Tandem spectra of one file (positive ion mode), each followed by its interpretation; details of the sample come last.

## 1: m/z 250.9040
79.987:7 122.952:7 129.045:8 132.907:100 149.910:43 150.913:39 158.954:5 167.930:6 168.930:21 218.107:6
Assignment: Likely inorganic or metal-containing ion. Estimated probability 0.80. Retention 20 s.

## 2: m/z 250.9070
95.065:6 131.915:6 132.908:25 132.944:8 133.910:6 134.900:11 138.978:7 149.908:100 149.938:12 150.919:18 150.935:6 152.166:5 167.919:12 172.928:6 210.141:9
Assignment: Likely inorganic or metal-containing ion. Estimated probability 0.80. Retention 16 s.

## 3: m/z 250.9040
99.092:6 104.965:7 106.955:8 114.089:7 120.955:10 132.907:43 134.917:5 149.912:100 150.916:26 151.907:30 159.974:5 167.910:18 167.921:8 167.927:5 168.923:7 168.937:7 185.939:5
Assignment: Likely inorganic or metal-containing ion. Estimated probability 0.80. Retention 24 s.

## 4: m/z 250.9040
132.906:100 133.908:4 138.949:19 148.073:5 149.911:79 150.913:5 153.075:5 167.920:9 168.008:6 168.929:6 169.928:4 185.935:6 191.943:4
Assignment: Likely inorganic or metal-containing ion. Estimated probability 0.80. Retention 32 s.

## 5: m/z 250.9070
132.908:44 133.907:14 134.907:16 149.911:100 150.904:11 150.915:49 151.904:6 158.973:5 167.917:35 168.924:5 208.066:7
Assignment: Likely inorganic or metal-containing ion. Estimated probability 0.80. Retention 31 s.

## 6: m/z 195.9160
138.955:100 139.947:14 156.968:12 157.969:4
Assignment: Likely inorganic or metal-containing ion. Estimated probability 0.80. Retention 17 s.

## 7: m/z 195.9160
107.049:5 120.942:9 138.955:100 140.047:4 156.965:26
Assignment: Likely inorganic or metal-containing ion. Estimated probability 0.80. Retention 26 s.

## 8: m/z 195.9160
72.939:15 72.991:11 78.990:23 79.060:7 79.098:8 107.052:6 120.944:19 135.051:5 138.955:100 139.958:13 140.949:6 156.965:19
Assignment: Likely inorganic or metal-containing ion. Estimated probability 0.80. Retention 18 s.

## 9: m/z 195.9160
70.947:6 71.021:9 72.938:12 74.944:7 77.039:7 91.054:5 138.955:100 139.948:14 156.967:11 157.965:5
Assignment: Likely inorganic or metal-containing ion. A better scan would help confirm this. Estimated probability 0.78. Retention 12 s.

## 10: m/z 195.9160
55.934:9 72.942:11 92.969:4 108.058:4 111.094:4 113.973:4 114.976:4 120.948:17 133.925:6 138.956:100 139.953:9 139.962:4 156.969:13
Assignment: Likely inorganic or metal-containing ion. Estimated probability 0.80. Retention 31 s.

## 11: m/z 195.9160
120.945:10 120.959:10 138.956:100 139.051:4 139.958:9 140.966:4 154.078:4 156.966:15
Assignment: Likely inorganic or metal-containing ion. Estimated probability 0.80. Retention 31 s.

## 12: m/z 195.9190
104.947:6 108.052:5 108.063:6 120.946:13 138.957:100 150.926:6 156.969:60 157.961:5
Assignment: Likely inorganic or metal-containing ion. Estimated probability 0.80. Retention 30 s.

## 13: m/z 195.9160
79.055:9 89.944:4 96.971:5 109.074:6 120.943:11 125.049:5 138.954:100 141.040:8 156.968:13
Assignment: Likely inorganic or metal-containing ion. A better scan would help confirm this. Estimated probability 0.78. Retention 17 s.

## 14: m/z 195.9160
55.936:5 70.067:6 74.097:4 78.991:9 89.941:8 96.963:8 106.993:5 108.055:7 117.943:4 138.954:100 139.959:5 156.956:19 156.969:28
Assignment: Likely inorganic or metal-containing ion. Estimated probability 0.65. Retention 10 s.

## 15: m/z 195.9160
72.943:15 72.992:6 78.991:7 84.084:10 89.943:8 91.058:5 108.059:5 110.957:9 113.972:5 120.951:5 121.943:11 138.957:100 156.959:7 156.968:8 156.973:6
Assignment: Likely inorganic or metal-containing ion. A better scan would help confirm this. Estimated probability 0.78. Retention 11 s.

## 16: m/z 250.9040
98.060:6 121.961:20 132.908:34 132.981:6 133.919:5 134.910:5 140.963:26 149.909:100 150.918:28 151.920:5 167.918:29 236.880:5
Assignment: Likely inorganic or metal-containing ion. Estimated probability 0.80. Retention 13 s.

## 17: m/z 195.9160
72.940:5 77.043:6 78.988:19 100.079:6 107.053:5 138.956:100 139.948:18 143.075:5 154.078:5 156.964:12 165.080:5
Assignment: Likely inorganic or metal-containing ion. Estimated probability 0.80. Retention 28 s.

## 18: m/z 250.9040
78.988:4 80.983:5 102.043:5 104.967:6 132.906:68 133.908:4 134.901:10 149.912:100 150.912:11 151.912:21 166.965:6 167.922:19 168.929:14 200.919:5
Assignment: Likely inorganic or metal-containing ion. Estimated probability 0.80. Retention 22 s.

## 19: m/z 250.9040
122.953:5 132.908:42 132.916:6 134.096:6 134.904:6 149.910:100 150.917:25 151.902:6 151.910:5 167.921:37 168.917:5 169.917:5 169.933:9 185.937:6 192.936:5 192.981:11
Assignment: Likely inorganic or metal-containing ion. Estimated probability 0.80. Retention 23 s.

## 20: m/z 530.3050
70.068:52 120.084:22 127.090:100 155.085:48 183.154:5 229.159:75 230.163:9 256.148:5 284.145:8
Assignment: Composition C27H40N5O6+; not identified further. Some main peaks are unassigned, so the spectrum may be mixed. Retention 39 s.

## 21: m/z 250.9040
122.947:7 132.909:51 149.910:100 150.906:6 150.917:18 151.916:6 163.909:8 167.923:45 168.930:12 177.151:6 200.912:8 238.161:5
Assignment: Likely inorganic or metal-containing ion. Estimated probability 0.80. Retention 33 s.

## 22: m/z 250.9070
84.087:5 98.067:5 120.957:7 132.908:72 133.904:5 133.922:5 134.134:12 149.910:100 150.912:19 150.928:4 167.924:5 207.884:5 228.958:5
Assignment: Likely inorganic or metal-containing ion. Estimated probability 0.80. Retention 18 s.
